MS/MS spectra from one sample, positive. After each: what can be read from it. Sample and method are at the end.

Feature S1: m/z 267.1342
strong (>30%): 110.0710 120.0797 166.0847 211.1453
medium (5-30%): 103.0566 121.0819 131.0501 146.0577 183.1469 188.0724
Tentative composition C13H19N2O4+. Elutes at 2.0 min.

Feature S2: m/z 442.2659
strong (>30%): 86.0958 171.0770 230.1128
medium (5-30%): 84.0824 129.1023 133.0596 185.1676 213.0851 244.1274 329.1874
Tentative composition C20H36N5O6+. (p = 0.53). Elutes at 2.0 min.
Annotated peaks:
- 86.0958: C5H12N+
- 129.1023: C6H13N2O+
- 171.0770: C7H11N2O3+
- 213.0851: C7H11N5O3+•
- 230.1128: C9H16N3O4+
- 329.1874: C19H25N2O3+

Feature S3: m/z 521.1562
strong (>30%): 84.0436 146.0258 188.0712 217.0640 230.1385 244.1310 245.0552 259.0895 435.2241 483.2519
Low-mass fragments fit 84.0436 C4H6NO+. Commonly read as 84.0436 (glutamate or glutamine fragment), though other structures fit. No formula scored well. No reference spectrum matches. Elutes at 2.0 min.

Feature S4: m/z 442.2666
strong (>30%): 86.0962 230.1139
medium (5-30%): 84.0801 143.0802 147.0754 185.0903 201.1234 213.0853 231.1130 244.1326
Tentative composition C20H36N5O6+. (p = 0.76). Elutes at 2.1 min.
Annotated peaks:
- 84.0801: C5H10N+
- 86.0962: C5H12N+
- 185.0903: C6H11N5O2+•
- 201.1234: C9H17N2O3+
- 213.0853: C7H11N5O3+•
- 230.1139: C9H16N3O4+
- 231.1130: C13H15N2O2+

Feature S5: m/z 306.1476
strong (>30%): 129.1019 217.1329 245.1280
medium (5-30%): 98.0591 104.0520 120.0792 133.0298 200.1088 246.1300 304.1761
Tentative composition C12H24N3O4S+. This scan alone may not settle the call. Elutes at 2.1 min.

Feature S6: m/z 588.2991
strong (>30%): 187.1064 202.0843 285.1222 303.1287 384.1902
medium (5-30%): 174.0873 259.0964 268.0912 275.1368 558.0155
C24H42N7O10+; most likely C24H41N7O10 as [M+H]+. No structure assigned. This scan alone may not settle the call. (p = 0.86). Elutes at 2.1 min.
Annotated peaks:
- 174.0873: C6H12N3O3+
- 202.0843: C8H8N7+
- 384.1902: C21H26N3O4+

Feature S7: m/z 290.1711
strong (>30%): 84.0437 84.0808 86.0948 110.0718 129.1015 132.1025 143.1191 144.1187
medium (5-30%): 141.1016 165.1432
Composition C12H24N3O5+; not identified further. This scan alone may not settle the call. Elutes at 2.1 min.

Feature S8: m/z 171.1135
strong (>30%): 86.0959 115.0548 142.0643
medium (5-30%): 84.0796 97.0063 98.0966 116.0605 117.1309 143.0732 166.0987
Tentative composition C8H15N2O2+. Some main peaks are unassigned, so the spectrum may be mixed. Elutes at 2.1 min.

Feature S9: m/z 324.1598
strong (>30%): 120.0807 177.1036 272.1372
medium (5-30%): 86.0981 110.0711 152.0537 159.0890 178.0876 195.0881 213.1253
Tentative composition C20H22NO3+. This scan alone may not settle the call. Some main peaks are unassigned, so the spectrum may be mixed. Elutes at 2.1 min.

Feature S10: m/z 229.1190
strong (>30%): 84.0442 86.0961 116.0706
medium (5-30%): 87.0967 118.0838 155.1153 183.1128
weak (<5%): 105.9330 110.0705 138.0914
C10H17N2O4+; most likely C10H16N2O4 as [M+H]+. No structure assigned. (p = 0.77). Elutes at 2.2 min.
Annotated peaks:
- 84.0442: C4H6NO+
- 86.0961: C5H12N+
- 116.0706: C5H10NO2+
- 138.0914: C8H12NO+ (C2H5NO3 lost)
- 183.1128: C9H15N2O2+ (CH2O2 lost)

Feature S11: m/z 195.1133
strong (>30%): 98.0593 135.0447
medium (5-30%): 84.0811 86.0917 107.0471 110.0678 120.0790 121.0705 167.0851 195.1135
Composition C10H15N2O2+; not identified further. This scan alone may not settle the call. (p = 0.96). Elutes at 2.2 min.
Annotated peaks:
- 84.0811: C5H10N+
- 98.0593: C5H8NO+ (C5H7NO lost)
- 135.0447: C8H7O2+ (C2H8N2 lost)
- 195.1135: C10H15N2O2+ precursor

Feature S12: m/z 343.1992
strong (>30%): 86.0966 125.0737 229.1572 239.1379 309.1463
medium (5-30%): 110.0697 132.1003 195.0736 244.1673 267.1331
C15H27N4O5+; most likely C15H26N4O5 as [M+H]+. No structure assigned. (p = 0.89). Elutes at 2.2 min.
Annotated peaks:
- 86.0966: C5H12N+
- 229.1572: C14H19N3+•
- 239.1379: C12H19N2O3+
- 267.1331: C13H19N2O4+ (C2H8N2O lost)

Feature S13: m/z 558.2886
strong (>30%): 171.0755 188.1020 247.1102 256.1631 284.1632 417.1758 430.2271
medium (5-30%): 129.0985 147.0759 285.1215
C23H40N7O9+; most likely C23H39N7O9 as [M+H]+. No structure assigned. This scan alone may not settle the call. (p = 0.87). Elutes at 2.2 min.
Annotated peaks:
- 147.0759: C5H11N2O3+
- 171.0755: C7H11N2O3+
- 188.1020: C7H14N3O3+
- 256.1631: C10H20N6O2+•
- 417.1758: C20H25N4O6+

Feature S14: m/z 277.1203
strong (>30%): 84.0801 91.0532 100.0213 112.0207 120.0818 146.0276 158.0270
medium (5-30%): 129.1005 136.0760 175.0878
Tentative composition C14H17N2O4+. This scan alone may not settle the call. Elutes at 2.2 min.

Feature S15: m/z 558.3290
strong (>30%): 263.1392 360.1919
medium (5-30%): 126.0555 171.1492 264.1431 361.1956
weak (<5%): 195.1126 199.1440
[M+H]+ of C29H43N5O6; probably CC(C)C(N)C(=O)NC(C(=O)N1CCCC1C(=O)N1CCCC1C(=O)NC(Cc1ccccc1)C(=O)O)C(C)C or a near isomer. Class: Polypeptides. (p = 0.78). Elutes at 2.7 min.
Annotated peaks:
- 126.0555: C6H8NO2+
- 171.1492: C9H19N2O+
- 195.1126: C10H15N2O2+
- 199.1440: C10H19N2O2+
- 263.1392: C14H19N2O3+
- 360.1919: C19H26N3O4+
Possible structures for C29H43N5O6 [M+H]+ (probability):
- CC(C)C(N)C(=O)NC(C(=O)N1CCCC1C(=O)N1CCCC1C(=O)NC(Cc1ccccc1)C(=O)O)C(C)C, p=0.78
- not listed, p=0.22

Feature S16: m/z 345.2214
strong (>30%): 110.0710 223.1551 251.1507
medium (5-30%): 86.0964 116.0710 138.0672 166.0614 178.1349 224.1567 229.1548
Likely magnesium adduct ion: MgC13H34N2O5Na+. (p = 0.51). Elutes at 2.7 min.

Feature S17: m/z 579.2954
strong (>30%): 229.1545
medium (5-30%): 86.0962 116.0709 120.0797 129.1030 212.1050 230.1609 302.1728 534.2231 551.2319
Low-mass fragments fit 129.1030 C6H13N2O+, 116.0709 C5H10NO2+, 86.0962 C5H12N+. Commonly read as 86.0962 (leucine or isoleucine immonium), though other structures fit. No formula scored well. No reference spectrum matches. Elutes at 2.8 min.

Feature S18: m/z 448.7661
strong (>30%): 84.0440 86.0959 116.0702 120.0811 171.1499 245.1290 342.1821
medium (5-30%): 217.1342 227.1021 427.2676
Low-mass fragments fit 171.1499 C9H19N2O+, 120.0811 C8H10N+, 116.0702 C5H10NO2+, 86.0959 C5H12N+, 84.0440 C4H6NO+. Commonly read as 120.0811 (phenylalanine immonium), 86.0959 (leucine or isoleucine immonium), 84.0440 (glutamate or glutamine fragment), though other structures fit. No formula scored well. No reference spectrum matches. Elutes at 2.9 min.

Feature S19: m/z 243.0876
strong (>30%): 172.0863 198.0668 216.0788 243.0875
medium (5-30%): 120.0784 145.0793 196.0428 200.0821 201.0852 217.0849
[M+H]+ of C12H10N4O2; best candidate, uncertain: lumichrome, Cc1cc2nc3[nH]c(=O)[nH]c(=O)c3nc2cc1C. This scan alone may not settle the call. (p = 0.52). Elutes at 3.0 min.
Annotated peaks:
- 172.0863: C10H10N3+ (C2HNO2 lost)
- 198.0668: C11H8N3O+ (CH3NO lost)
- 200.0821: C11H10N3O+ (HNCO lost)
- 243.0875: C12H11N4O2+ precursor
Possible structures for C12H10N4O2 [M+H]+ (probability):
- lumichrome, Cc1cc2nc3[nH]c(=O)[nH]c(=O)c3nc2cc1C, p=0.52
- not listed, p=0.48

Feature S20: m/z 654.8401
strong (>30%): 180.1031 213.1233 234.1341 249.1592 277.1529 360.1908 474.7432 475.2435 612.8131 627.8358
No formula scored well. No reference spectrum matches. Elutes at 3.0 min.

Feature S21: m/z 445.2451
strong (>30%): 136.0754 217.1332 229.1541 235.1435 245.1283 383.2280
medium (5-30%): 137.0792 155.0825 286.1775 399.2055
Tentative formulas, best first: C23H33N4O5+ (score 0.19, explains 91%). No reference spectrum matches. Elutes at 3.1 min.

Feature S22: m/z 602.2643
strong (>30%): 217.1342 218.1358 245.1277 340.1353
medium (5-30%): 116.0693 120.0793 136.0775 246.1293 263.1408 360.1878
C29H40N5O7S+; most likely C29H39N5O7S as [M+H]+. No structure assigned. This scan alone may not settle the call. (p = 0.92). Elutes at 3.2 min.
Annotated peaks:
- 217.1342: C13H17N2O+
- 245.1277: C14H17N2O2+
- 360.1878: C14H26N5O6+
Possible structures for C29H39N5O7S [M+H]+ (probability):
- CSCCC(NC(=O)C1CCC(=O)N1)C(=O)N1CCCC1C(=O)NC(Cc1ccccc1)C(=O)N1CCCC1C(=O)O (in silico), p=0.20
- not listed, p=0.80

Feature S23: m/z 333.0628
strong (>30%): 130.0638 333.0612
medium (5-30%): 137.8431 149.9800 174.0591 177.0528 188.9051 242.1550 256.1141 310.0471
Composition C12H14N4NaO4S+; not identified further. Another ion of the same compound would help confirm this. Elutes at 3.4 min.

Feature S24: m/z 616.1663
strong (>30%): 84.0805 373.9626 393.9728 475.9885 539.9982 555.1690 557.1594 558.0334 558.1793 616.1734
Low-mass fragments fit 84.0805 C5H10N+. Commonly read as 84.0805 (lysine or pipecolate immonium), though other structures fit. No formula scored well. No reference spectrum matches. Elutes at 3.7 min.

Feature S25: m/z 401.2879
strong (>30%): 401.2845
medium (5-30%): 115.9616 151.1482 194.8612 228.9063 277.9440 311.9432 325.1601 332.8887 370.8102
Low-mass fragments fit 151.1482 C11H19+. No formula scored well. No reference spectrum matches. Elutes at 4.0 min.

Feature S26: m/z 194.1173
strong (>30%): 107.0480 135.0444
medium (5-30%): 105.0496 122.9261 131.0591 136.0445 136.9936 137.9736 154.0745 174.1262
Composition C11H16NO2+; not identified further. This scan alone may not settle the call. Elutes at 4.1 min.

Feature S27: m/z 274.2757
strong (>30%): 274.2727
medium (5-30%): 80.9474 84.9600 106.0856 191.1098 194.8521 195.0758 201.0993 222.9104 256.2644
Composition C16H36NO2+; not identified further. This scan alone may not settle the call. Elutes at 4.3 min.

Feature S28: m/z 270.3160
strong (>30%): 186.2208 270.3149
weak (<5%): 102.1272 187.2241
Composition C18H40N+; not identified further. This scan alone may not settle the call. (p = 0.97). Elutes at 5.4 min.
Annotated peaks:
- 102.1272: C6H16N+
- 186.2208: C12H28N+ (C6H12 lost)
- 270.3149: C18H40N+ precursor

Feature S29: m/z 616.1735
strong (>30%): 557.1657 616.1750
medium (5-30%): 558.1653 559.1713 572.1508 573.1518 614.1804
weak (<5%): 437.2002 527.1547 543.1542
Tentative formulas, best first: C30H29F3N3O6S+ (score 0.25, explains 76%). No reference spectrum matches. Elutes at 5.6 min.

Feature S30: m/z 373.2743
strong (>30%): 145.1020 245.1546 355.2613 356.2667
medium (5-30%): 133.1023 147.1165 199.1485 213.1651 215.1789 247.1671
Low-mass fragments fit 147.1165 C11H15+, 145.1020 C11H13+. No formula scored well. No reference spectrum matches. Elutes at 5.6 min.

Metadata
Source given for the study: multiple bacteria species
Mass spectrometer: maXis
This injection: time: 72 h anaerobic incubation; method: polar C18 reverse phase, positive ESI, maXis Q-ToF; medium: reinforced clostridial medium with bile salts; material: bacterial culture; extract: methanol; strain: Bacteroides sp. 2_1_16
Project: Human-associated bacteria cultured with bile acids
